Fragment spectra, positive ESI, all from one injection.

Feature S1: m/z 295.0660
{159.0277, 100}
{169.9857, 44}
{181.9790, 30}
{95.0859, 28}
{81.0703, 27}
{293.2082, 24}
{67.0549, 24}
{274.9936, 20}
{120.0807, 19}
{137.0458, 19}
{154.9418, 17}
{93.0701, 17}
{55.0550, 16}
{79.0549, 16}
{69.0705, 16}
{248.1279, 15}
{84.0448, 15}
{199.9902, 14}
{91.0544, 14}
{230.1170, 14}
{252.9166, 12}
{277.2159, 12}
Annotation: Low-mass fragments fit 93.0701 C7H9+, 91.0544 C7H7+, 84.0448 C4H6NO+, 81.0703 C6H9+, 79.0549 C6H7+, 69.0705 C5H9+, 67.0549 C5H7+, 55.0550 C4H7+. No formula scored well. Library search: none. It comes off at 1.2 min.

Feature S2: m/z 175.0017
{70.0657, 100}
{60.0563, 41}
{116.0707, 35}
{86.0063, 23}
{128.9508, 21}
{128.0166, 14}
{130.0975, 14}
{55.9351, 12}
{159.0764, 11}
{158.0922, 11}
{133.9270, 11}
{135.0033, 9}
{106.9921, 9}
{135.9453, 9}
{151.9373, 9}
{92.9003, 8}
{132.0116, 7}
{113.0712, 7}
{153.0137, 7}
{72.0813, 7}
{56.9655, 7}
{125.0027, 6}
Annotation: No formula scored well. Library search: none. It comes off at 1.2 min.

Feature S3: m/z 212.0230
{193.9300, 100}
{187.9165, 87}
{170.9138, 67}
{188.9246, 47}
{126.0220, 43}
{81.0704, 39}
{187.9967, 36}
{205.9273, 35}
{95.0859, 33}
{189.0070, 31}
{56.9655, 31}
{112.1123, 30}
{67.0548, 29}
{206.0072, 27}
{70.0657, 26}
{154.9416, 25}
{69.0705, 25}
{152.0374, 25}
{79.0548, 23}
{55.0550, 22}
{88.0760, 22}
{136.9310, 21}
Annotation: Low-mass fragments fit 88.0760 C4H10NO+, 79.0548 C6H7+, 70.0657 C4H8N+, 67.0548 C5H7+, 55.0550 C4H7+. No formula scored well. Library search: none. It comes off at 0.7 min.

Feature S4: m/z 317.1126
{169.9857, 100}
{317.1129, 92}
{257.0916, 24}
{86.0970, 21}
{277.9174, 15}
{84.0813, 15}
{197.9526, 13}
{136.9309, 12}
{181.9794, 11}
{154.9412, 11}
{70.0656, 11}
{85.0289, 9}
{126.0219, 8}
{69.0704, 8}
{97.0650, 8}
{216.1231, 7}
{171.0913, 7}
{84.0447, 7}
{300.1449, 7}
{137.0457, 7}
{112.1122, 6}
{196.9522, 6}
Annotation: Precursor loses C2H4O2 to 257.0916. Low-mass fragments fit 112.1122 C7H14N+, 97.0650 C6H9O+, 86.0970 C5H12N+, 85.0289 C4H5O2+, 84.0813 C5H10N+, 84.0447 C4H6NO+, 70.0656 C4H8N+, 69.0704 C5H9+. No formula scored well. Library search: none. It comes off at 0.7 min.

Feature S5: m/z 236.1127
{193.9299, 100}
{146.0599, 100} C9H8NO+ loss of H10O5
{218.1022, 65} C9H16NO5+ loss of H2O
{170.9140, 53}
{211.9403, 39}
{188.9245, 37}
{81.0703, 35} C6H9+
{95.0858, 34} C7H11+
{136.0758, 34} C8H10NO+
{67.0549, 32} C5H7+
{87.0444, 31} C4H7O2+
{213.9413, 30}
{70.0658, 26} C4H8N+
{84.0812, 26} C5H10N+
{174.0548, 25}
{61.0113, 24}
{169.9860, 24}
{93.0702, 23} C7H9+
{137.0459, 23}
{177.0122, 23}
{192.0656, 23}
{69.0705, 22} C5H9+
Annotation: Likely formula C9H17NO6 ([M+H]+, ion C9H18NO6+). This scan alone may not settle the call. Estimated probability 0.83. It comes off at 0.5 min.
Structure candidates for C9H17NO6 [M+H]+, most likely first: 5-amino-6,7,8,9-tetrahydroxynonane-3,4-dione, CCC(=O)C(=O)C(N)C(O)C(O)C(O)CO 6%; 2,3,4,5,6-pentahydroxy-N-prop-2-enylhexanamide, C=CCNC(=O)C(O)C(O)C(O)C(O)CO 4%; not listed 90%

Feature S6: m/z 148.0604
{84.0448, 100} C4H6NO+ loss of CH2O2 + H2O
{87.0445, 45} C4H7O2+ loss of CH3NO2
{130.0499, 36} C5H8NO3+ loss of H2O
{146.1174, 24}
{60.0815, 22} C3H10N+ loss of C2O4
{84.0812, 21}
{102.0553, 14} C4H8NO2+ loss of CH2O2
{56.0502, 7} C3H6N+ loss of C2H4O4
{72.0814, 6}
{85.0481, 5}
{130.0863, 5}
{88.0479, 4}
{104.0530, 3}
{148.0603, 2} C5H10NO4+ precursor
{131.0536, 2}
{101.0711, 2}
{133.0322, 2}
{85.0289, 2}
{61.0113, 2}
{88.0761, 1}
{85.0846, 1}
{61.0848, 1}
Annotation: [M+H]+ of C5H9NO4; best candidate, uncertain: glutamic acid, NC(CCC(=O)O)C(=O)O. Likely class: Carboxylic acids and derivatives. Estimated probability 0.65. It comes off at 0.4 min.
Structure candidates for C5H9NO4 [M+H]+, most likely first: glutamic acid, NC(CCC(=O)O)C(=O)O 65%; not listed 35%

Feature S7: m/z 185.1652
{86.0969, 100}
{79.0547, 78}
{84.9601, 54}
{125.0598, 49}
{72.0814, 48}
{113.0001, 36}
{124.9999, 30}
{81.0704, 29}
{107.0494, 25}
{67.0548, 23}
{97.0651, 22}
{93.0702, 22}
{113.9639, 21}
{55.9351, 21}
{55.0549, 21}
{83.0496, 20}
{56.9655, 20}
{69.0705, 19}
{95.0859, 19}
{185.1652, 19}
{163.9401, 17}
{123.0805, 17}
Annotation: Low-mass fragments fit 97.0651 C6H9O+, 95.0859 C7H11+, 86.0969 C5H12N+, 83.0496 C5H7O+, 81.0704 C6H9+, 72.0814 C4H10N+, 69.0705 C5H9+, 67.0548 C5H7+, 55.0549 C4H7+. No formula scored well. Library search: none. It comes off at 2.1 min.

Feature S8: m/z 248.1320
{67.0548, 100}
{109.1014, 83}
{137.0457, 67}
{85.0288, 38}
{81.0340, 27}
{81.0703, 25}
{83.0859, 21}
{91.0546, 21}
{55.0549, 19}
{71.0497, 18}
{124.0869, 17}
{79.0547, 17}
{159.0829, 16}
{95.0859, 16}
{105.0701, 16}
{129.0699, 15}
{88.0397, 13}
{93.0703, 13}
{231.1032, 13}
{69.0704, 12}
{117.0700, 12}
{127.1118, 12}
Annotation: Low-mass fragments fit 127.1118 C8H15O+, 109.1014 C8H13+, 95.0859 C7H11+, 88.0397 C3H6NO2+, 85.0288 C4H5O2+, 83.0859 C6H11+, 81.0703 C6H9+, 71.0497 C4H7O+, 69.0704 C5H9+, 67.0548 C5H7+, 55.0549 C4H7+. No formula scored well. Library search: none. It comes off at 2.2 min.

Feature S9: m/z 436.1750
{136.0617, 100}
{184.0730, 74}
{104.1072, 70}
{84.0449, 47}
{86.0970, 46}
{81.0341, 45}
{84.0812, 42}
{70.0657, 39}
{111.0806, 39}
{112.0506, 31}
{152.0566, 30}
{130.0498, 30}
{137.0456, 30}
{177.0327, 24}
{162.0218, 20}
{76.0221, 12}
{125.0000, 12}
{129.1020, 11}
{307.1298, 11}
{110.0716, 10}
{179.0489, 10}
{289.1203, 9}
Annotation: Low-mass fragments fit 130.0498 C5H8NO3+, 112.0506 C4H6N3O+, 111.0806 C7H11O+, 110.0716 C5H8N3+, 104.1072 C5H14NO+, 86.0970 C5H12N+, 84.0812 C5H10N+, 84.0449 C4H6NO+, 81.0341 C5H5O+, 70.0657 C4H8N+. No formula scored well. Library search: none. It comes off at 1.9 min.

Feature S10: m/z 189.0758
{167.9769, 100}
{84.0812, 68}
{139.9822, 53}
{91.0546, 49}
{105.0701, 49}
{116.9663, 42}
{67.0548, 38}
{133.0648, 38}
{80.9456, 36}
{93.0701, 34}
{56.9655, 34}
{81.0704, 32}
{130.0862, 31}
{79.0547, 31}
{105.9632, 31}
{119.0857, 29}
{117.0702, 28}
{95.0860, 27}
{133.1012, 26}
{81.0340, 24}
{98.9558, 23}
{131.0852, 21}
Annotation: Low-mass fragments fit 119.0857 C9H11+, 84.0812 C5H10N+, 81.0704 C6H9+, 81.0340 C5H5O+, 79.0547 C6H7+, 67.0548 C5H7+. No formula scored well. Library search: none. It comes off at 1.6 min.

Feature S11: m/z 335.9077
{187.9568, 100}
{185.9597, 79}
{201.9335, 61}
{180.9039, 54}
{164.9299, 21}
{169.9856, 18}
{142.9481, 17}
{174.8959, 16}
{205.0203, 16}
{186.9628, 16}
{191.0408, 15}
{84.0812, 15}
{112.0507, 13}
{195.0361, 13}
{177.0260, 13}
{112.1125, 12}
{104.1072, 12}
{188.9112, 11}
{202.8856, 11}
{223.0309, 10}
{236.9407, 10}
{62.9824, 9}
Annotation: Likely inorganic or metal-containing ion. Estimated probability 0.80. It comes off at 0.4 min.

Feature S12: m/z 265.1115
{122.0713, 100} C6H8N3+
{144.0477, 24} C6H10NOS+
{81.0704, 23} C6H9+
{132.0767, 20}
{95.0858, 19} C7H11+
{67.0548, 16} C5H7+
{69.0704, 15} C5H9+
{206.0229, 14}
{134.0325, 13}
{55.0549, 11} C4H7+
{109.1014, 11} C8H13+
{81.0452, 10} C4H5N2+
{79.0548, 10} C6H7+
{93.0701, 10} C7H9+
{83.0860, 9} C6H11+
{57.0706, 9} C4H9+
{97.1014, 7} C7H13+
{247.2411, 7}
{121.1014, 7} C9H13+
{135.1166, 7} C10H15+
{90.0552, 7}
{107.0855, 6} C8H11+
Annotation: Best ion formula, uncertain: C12H17N4OS+. Likely class: Diazines. Estimated probability 0.84. It comes off at 1.8 min.

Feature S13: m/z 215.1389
{72.0813, 100} C4H10N+
{84.0812, 24} C5H10N+
{112.1122, 20} C7H14N+
{86.0968, 15} C5H12N+
{215.1401, 15} C10H19N2O3+ precursor
{129.1387, 14} C7H17N2+ loss of C3H2O3
{70.0657, 13} C4H8N+
{90.0553, 11} C3H8NO2+
{128.9508, 10}
{85.0765, 8} C4H9N2+
{95.0858, 5} C7H11+
{213.2075, 5}
{132.1020, 5} C6H14NO2+ loss of C4H5NO
{74.0065, 4}
{84.0448, 4}
{81.0705, 4}
{69.0705, 4}
{67.0548, 3}
{73.0846, 3}
{55.0549, 3}
{58.0658, 3}
{85.0288, 3}
Annotation: Likely formula C10H18N2O3 ([M+H]+, ion C10H19N2O3+). Estimated probability 0.76. It comes off at 0.4 min.

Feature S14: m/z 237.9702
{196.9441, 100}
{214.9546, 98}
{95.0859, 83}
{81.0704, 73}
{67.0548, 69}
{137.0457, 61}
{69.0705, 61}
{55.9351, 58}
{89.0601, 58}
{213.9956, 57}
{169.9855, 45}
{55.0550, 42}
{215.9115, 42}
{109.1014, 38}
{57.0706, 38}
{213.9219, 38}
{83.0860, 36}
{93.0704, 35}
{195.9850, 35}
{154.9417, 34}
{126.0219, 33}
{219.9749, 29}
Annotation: No formula scored well. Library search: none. It comes off at 1.5 min.

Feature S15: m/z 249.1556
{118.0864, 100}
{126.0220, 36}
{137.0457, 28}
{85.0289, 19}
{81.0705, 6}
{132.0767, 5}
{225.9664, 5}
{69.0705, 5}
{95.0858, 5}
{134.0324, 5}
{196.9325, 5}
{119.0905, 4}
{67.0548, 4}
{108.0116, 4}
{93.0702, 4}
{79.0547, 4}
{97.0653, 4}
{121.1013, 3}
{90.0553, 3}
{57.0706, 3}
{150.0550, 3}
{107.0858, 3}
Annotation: Low-mass fragments fit 118.0864 C5H12NO2+. No formula scored well. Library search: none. It comes off at 1.8 min.

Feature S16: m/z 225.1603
{225.1597, 100} C12H21N2O2+ precursor
{207.1496, 59} C12H19N2O+ loss of H2O
{166.0497, 57}
{81.0703, 38} C6H9+
{67.0549, 38} C5H7+
{79.0547, 38} C6H7+
{93.0702, 35} C7H9+
{91.0546, 32} C7H7+
{81.0340, 27} C5H5O+
{95.0859, 26} C7H11+
{105.0701, 26} C8H9+
{95.0494, 25} C6H7O+
{109.0649, 24} C7H9O+
{69.0705, 22} C5H9+
{119.0858, 20} C9H11+
{55.0186, 19} C3H3O+
{56.9655, 19}
{155.9744, 19}
{83.0496, 19} C5H7O+
{107.0495, 19} C7H7O+
{84.0813, 18} C5H10N+
{55.0550, 18} C4H7+
Annotation: Best ion formula, uncertain: C12H21N2O2+. The call may need more than this one scan. Estimated probability 0.62. It comes off at 2.2 min.
Structure candidates for C12H20N2O2 [M+H]+, most likely first: 8-(1-methylimidazol-2-yl)octanoic acid, Cn1ccnc1CCCCCCCC(=O)O 18%; not listed 82%

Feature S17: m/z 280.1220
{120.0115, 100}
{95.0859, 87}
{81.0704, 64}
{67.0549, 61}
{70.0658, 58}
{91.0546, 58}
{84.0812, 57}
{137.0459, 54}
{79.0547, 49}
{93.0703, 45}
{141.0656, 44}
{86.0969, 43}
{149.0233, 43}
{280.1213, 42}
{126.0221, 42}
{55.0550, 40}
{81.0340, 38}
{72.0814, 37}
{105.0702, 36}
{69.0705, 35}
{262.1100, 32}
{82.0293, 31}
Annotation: Low-mass fragments fit 137.0459 C5H5N4O+, 105.0702 C8H9+, 95.0859 C7H11+, 93.0703 C7H9+, 91.0546 C7H7+, 86.0969 C5H12N+, 84.0812 C5H10N+, 82.0293 C4H4NO+, 81.0704 C6H9+, 81.0340 C5H5O+, 79.0547 C6H7+, 72.0814 C4H10N+, 70.0658 C4H8N+, 69.0705 C5H9+, 67.0549 C5H7+, 55.0550 C4H7+. No formula scored well. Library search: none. It comes off at 2.2 min.

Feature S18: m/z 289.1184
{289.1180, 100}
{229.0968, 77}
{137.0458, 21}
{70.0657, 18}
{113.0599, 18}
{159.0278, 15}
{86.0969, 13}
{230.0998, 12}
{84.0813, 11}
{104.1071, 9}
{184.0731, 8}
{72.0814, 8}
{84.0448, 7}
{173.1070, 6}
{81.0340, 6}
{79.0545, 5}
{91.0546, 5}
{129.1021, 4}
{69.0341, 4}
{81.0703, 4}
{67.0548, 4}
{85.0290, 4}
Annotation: Low-mass fragments fit 173.1070 C11H13N2+, 113.0599 C6H9O2+, 104.1071 C5H14NO+, 91.0546 C7H7+, 86.0969 C5H12N+, 85.0290 C4H5O2+, 84.0813 C5H10N+, 84.0448 C4H6NO+, 81.0703 C6H9+, 81.0340 C5H5O+, 79.0545 C6H7+, 72.0814 C4H10N+, 70.0657 C4H8N+, 69.0341 C4H5O+, 67.0548 C5H7+. Ranked ion formulas (unconfirmed): C15H17N2O4+ (82% of fragment height). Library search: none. It comes off at 2.0 min.

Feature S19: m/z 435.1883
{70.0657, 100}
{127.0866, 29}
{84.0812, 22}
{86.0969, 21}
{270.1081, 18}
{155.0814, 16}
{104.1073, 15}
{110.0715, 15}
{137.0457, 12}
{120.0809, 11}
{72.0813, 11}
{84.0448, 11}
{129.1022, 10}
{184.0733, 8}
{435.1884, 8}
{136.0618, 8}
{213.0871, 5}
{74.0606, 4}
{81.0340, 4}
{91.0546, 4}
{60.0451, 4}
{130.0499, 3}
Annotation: Low-mass fragments fit 120.0809 C8H10N+, 110.0715 C5H8N3+, 104.1073 C5H14NO+, 86.0969 C5H12N+, 84.0812 C5H10N+, 84.0448 C4H6NO+, 72.0813 C4H10N+, 70.0657 C4H8N+. Ranked ion formulas (unconfirmed): C20H27N4O7+ (96% of fragment height). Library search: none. It comes off at 2.1 min.

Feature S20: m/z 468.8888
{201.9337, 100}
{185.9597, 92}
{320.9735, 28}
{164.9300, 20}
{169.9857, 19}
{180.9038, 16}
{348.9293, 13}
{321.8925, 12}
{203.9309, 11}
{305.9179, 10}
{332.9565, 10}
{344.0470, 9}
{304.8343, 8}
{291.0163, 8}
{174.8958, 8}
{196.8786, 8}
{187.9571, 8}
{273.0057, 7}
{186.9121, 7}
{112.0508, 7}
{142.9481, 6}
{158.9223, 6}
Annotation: Likely inorganic or metal-containing ion. Estimated probability 0.80. It comes off at 0.3 min.

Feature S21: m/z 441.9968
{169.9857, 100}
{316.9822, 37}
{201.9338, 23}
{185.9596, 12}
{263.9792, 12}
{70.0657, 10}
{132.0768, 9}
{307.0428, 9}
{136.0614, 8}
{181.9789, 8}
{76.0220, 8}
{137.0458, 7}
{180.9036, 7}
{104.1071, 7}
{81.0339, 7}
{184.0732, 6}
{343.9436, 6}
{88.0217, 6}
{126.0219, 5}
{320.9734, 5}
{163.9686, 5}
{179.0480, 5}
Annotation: Low-mass fragments fit 104.1071 C5H14NO+, 81.0339 C5H5O+, 70.0657 C4H8N+. No formula scored well. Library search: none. It comes off at 0.6 min.

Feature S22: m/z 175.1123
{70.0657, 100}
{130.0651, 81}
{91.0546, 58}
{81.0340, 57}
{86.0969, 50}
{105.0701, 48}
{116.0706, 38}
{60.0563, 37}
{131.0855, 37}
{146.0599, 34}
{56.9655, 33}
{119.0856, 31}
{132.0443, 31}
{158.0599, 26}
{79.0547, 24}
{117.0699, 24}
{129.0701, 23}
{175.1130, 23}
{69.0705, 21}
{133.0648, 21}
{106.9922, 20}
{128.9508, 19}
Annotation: Precursor loses C3H6 to 133.0648, C2H6O to 129.0701. Low-mass fragments fit 131.0855 C10H11+, 130.0651 C9H8N+, 129.0701 C10H9+, 119.0856 C9H11+, 117.0699 C9H9+, 105.0701 C8H9+, 91.0546 C7H7+, 81.0340 C5H5O+, 79.0547 C6H7+, 69.0705 C5H9+. No formula scored well. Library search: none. It comes off at 2.2 min.

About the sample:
Sample origin: Mus musculus
Instrument: Q Exactive
Study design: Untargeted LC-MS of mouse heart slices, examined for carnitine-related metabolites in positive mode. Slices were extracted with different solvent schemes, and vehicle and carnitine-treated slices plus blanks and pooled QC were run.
Treatment: carnitine
Method: C8 column, positive mode, Q Exactive
Material: heart slices
Latitude and longitude as deposited: 35.19 N, 97.44 W
Extract: methanol-water (1:1)
Data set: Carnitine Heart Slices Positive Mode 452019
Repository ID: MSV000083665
